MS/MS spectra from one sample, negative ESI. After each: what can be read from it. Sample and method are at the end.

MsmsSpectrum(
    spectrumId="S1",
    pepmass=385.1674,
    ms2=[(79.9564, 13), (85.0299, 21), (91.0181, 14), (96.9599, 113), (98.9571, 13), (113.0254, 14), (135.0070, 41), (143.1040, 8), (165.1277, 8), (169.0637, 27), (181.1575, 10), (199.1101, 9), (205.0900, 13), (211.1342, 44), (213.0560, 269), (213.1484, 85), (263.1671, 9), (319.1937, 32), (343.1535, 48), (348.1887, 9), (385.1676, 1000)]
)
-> Formula: undetermined. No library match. Eluted at 6.3 min. Energy setting: 15.

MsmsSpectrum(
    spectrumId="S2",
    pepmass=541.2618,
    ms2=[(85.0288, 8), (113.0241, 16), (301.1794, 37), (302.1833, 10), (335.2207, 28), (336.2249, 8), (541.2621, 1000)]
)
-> Formula: undetermined. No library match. Eluted at 6.4 min. Energy setting: 15.

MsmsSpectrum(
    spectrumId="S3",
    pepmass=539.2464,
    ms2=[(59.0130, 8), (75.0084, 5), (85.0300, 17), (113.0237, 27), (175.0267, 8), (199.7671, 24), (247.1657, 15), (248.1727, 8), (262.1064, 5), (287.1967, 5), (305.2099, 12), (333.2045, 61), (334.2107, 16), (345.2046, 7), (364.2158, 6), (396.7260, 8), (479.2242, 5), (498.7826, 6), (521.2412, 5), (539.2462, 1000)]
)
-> Formula: undetermined. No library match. Eluted at 6.4 min. Energy setting: 15.

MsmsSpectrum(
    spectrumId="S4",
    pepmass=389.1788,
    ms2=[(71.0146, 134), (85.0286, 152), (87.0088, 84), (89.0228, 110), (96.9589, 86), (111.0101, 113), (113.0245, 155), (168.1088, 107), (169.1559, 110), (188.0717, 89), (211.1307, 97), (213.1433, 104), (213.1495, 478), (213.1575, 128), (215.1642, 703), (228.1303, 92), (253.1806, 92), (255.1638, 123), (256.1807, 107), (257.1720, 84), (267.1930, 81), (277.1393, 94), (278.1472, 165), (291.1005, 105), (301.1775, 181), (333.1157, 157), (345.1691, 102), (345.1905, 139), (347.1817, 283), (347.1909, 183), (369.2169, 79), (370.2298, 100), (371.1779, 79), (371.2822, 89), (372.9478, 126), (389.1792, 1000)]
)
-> Precursor loses CO2 to 345.1905, C4H8 to 333.1157, C6H8O6 to 213.1495. Formula: undetermined. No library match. Eluted at 6.6 min. Energy setting: 15.

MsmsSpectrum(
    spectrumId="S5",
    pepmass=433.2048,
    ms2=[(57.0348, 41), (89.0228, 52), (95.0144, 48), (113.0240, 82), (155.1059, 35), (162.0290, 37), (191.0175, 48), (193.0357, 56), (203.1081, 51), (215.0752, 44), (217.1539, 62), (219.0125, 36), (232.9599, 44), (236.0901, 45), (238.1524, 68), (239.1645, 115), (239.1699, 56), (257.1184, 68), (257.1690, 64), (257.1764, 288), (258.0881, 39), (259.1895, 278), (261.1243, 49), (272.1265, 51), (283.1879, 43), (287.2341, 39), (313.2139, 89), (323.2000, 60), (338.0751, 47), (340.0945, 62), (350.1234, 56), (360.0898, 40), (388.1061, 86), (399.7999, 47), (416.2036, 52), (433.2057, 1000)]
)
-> Ion formula C20H33O10-; adduct and structure open. This scan alone may not settle the call. Eluted at 6.6 min. Energy setting: 15.

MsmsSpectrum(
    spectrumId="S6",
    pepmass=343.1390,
    ms2=[(66.0731, 39), (85.0300, 89, "C4H5O2-"), (95.0141, 37), (99.0838, 39), (113.0207, 36), (117.0556, 112, "C5H9O3-"), (123.0810, 66, "C8H11O-"), (124.0064, 53), (125.0621, 89, "C7H9O2-"), (143.1078, 137, "C8H15O2-"), (145.0303, 46, "C9H5O2-"), (147.0462, 75, "C9H7O2-"), (149.0972, 114, "C10H13O-"), (157.0894, 57), (164.0712, 101), (164.0751, 109), (167.1085, 1000, "C10H15O2-"), (175.0400, 91, "C10H7O3-"), (193.0365, 139, "C6H9O7-"), (195.1014, 41, "C11H15O3-"), (215.1076, 59, "C14H15O2-"), (219.1023, 42, "C13H15O3-"), (220.0698, 68), (224.1369, 46), (227.1313, 85), (235.0677, 133), (239.1679, 53), (255.1735, 87), (264.1402, 46), (283.0989, 48), (284.1280, 53), (287.1688, 66), (297.0401, 39), (299.1627, 290), (301.1449, 50), (301.1798, 48)]
)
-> Ion formula probably C16H23O8-. Eluted at 6.7 min. Energy setting: 15.

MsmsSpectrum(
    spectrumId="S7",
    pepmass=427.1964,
    ms2=[(71.0133, 147, "C3H3O2-"), (74.0010, 93), (85.0311, 340), (99.0093, 78, "C4H3O3-"), (113.0244, 361, "C5H5O3-"), (114.0559, 138), (142.0808, 90), (147.0257, 218), (157.0111, 100), (165.0229, 76), (167.1072, 190, "C10H15O2-"), (175.0264, 93, "C6H7O6-"), (191.1431, 188, "C13H19O-"), (193.1607, 239, "C13H21O-"), (197.1525, 78), (200.7863, 71), (203.1275, 93, "C10H19O4-"), (209.0780, 78), (229.1801, 123, "C13H25O3-"), (237.1507, 100, "C14H21O3-"), (247.1319, 76), (249.1462, 173), (251.1640, 752, "C15H23O3-"), (253.1452, 126, "C14H21O4-"), (253.1788, 373), (255.1613, 119, "C14H23O4-"), (262.1072, 80), (262.1151, 76), (263.1191, 71), (266.2776, 95), (358.1741, 81), (367.1789, 81, "C19H27O7- (C2H4O2 lost)"), (373.2037, 97), (405.4725, 100), (411.1969, 76), (427.1957, 1000, "precursor")]
)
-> Ion formula probably C21H31O9-. Eluted at 6.8 min. Energy setting: 15.

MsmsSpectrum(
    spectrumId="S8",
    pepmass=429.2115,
    ms2=[(85.0295, 172, "C4H5O2-"), (99.0088, 104, "C4H3O3-"), (113.0240, 423, "C5H5O3-"), (117.0203, 130, "C4H5O4-"), (158.0167, 70), (165.1274, 104, "C11H17O-"), (166.1326, 72), (167.0695, 81), (193.1605, 242, "C13H21O-"), (195.1775, 89), (206.0727, 83), (209.1561, 212, "C13H21O2-"), (211.1664, 80), (217.7451, 79), (220.8112, 91), (223.0731, 125), (253.1811, 1000, "C15H25O3-"), (254.1852, 537), (255.1547, 83), (255.1613, 332, "C14H23O4-"), (255.1673, 91), (255.1968, 151, "C15H27O3-"), (267.1652, 72), (269.0411, 76), (285.2121, 72), (298.1793, 74), (300.0961, 91), (350.2252, 76), (363.2037, 150, "C17H31O8- (C4H2O lost)"), (371.2029, 79), (392.4229, 81), (393.2664, 72), (411.1990, 140), (411.2304, 76), (413.2191, 96), (429.2064, 427)]
)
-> Ion formula probably C21H33O9-. Eluted at 6.9 min. Energy setting: 15.

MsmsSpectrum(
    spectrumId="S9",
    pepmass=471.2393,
    ms2=[(85.0280, 73), (113.0235, 161, "C5H5O3-"), (116.9265, 68), (163.0391, 38, "C9H7O3-"), (182.1115, 105), (203.1082, 42, "C13H15O2-"), (217.2640, 70), (224.0666, 289), (229.8891, 42), (238.0761, 42), (245.1885, 50), (251.2044, 56), (277.2183, 64, "C18H29O2-"), (279.1945, 50, "C17H27O3-"), (280.1949, 44), (281.1209, 79, "C15H21O3S-"), (293.1526, 109), (295.1898, 224, "C17H27O4-"), (295.2260, 258, "C18H31O3-"), (296.2254, 56), (312.1226, 54), (317.0947, 38), (334.0903, 48), (337.1768, 77), (350.2416, 129), (351.1907, 48), (389.1893, 99), (389.2195, 56), (394.1256, 46), (395.2811, 73, "C23H39O5- (CO2S lost)"), (407.2809, 62, "C24H39O5- (O2S lost)"), (411.2186, 46, "C22H35O5S- (C2H4O2 lost)"), (424.2465, 99), (437.0364, 40), (457.1906, 68), (471.2419, 1000, "precursor")]
)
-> Ion formula C24H39O7S-; adduct and structure open. This scan alone may not settle the call. Eluted at 7.3 min. Energy setting: 15.

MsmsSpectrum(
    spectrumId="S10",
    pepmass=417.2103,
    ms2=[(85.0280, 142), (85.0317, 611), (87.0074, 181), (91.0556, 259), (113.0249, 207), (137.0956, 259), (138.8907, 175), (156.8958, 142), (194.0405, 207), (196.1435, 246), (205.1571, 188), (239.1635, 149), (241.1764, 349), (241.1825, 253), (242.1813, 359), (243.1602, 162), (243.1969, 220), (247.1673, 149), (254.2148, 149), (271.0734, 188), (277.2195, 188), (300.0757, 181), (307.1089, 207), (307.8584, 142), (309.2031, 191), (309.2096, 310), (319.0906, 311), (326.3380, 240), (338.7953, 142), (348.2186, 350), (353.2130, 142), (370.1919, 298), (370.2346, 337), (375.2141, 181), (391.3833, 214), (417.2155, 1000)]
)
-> Ion formula probably C20H33O9-. This scan alone may not settle the call. Some main peaks are unassigned, so the spectrum may be mixed. Eluted at 7.3 min. Energy setting: 15.

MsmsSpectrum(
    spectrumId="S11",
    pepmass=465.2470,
    ms2=[(53.9057, 8), (70.0235, 15), (85.0289, 30, "C4H5O2-"), (95.0144, 13, "C5H3O2-"), (113.0250, 58, "C5H5O3-"), (117.0195, 6, "C4H5O4-"), (123.8963, 7), (129.0197, 9, "C5H5O4-"), (146.9181, 10), (157.0125, 8), (182.9947, 6), (281.1140, 13), (287.2024, 11, "C19H27O2-"), (289.1784, 10), (289.2154, 17, "C19H29O2-"), (290.2240, 11), (291.1928, 11), (300.8610, 6), (331.2256, 17, "C21H31O3-"), (340.2281, 6), (343.4211, 6), (347.2177, 10), (349.0397, 7), (359.2180, 9), (361.3803, 6), (371.6706, 6), (378.9267, 6), (400.7062, 5), (405.2305, 11, "C23H33O6- (C2H4O2 lost)"), (412.1672, 8), (422.1333, 8), (433.1429, 6), (447.2357, 31, "C25H35O7- (H2O lost)"), (448.2382, 10), (459.8494, 7), (465.2462, 1000, "precursor")]
)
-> C25H37O8-; most likely C25H38O8 as [M-H]-. No structure assigned. This scan alone may not settle the call. Eluted at 7.4 min. Energy setting: 15.

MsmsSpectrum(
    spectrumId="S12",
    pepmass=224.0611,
    ms2=[(96.9606, 1000, "HO4S-"), (98.9540, 150), (115.9916, 120), (154.0638, 218), (155.0686, 60), (177.0232, 83, "C6H9O4S- (CH5NO lost)"), (183.0110, 135), (216.1789, 75), (224.0615, 277, "precursor")]
)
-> C7H14NO5S-; most likely C7H15NO5S as [M-H]-. No structure assigned. This scan alone may not settle the call. Eluted at 7.4 min. Energy setting: 15.

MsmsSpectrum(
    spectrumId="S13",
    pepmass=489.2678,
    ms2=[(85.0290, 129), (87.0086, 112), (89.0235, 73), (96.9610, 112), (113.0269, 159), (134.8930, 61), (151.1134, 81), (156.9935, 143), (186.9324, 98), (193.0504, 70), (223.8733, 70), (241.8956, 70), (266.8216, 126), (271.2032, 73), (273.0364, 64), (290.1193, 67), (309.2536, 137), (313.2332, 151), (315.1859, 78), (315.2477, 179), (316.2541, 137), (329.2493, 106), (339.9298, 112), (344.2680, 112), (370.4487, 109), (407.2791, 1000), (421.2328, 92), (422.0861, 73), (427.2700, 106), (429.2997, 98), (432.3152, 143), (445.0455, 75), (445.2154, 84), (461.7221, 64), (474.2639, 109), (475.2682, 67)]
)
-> Ion formula C24H41O10-; adduct and structure open. This scan alone may not settle the call. Eluted at 7.5 min. Energy setting: 15.

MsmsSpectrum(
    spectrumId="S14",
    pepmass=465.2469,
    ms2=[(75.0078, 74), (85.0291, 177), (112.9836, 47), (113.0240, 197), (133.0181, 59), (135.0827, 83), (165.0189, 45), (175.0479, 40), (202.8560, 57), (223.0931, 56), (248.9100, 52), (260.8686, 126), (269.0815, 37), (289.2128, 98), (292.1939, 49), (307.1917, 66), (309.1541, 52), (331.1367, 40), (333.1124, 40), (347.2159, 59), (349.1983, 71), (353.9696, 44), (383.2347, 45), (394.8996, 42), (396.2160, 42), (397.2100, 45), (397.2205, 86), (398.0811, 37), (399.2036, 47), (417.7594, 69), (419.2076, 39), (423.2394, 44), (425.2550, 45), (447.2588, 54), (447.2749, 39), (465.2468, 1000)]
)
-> Ion formula probably C25H37O8-. This scan alone may not settle the call. Eluted at 7.6 min. Energy setting: 15.

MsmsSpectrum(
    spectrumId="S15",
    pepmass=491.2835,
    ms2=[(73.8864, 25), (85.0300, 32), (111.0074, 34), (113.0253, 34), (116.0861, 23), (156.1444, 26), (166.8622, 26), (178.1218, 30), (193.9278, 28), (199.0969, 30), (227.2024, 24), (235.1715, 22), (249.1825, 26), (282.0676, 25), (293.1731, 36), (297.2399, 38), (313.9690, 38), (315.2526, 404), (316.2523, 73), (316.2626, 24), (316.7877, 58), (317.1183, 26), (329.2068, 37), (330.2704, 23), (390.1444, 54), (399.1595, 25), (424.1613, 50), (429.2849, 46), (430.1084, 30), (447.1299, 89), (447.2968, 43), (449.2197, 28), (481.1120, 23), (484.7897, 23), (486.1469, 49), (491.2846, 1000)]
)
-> Precursor loses CO2 to 447.2968, C6H8O6 to 315.2526. Formula: undetermined. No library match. Eluted at 7.6 min. Energy setting: 15.

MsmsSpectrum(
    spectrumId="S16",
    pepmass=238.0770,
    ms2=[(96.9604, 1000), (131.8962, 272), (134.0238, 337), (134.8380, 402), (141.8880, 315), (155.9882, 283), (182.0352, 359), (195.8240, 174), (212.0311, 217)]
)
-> Ion formula probably C8H16NO5S-. This scan alone may not settle the call. Some main peaks are unassigned, so the spectrum may be mixed. Eluted at 7.6 min. Energy setting: 15.

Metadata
Acquired on: Waters SYNAPT G2-S
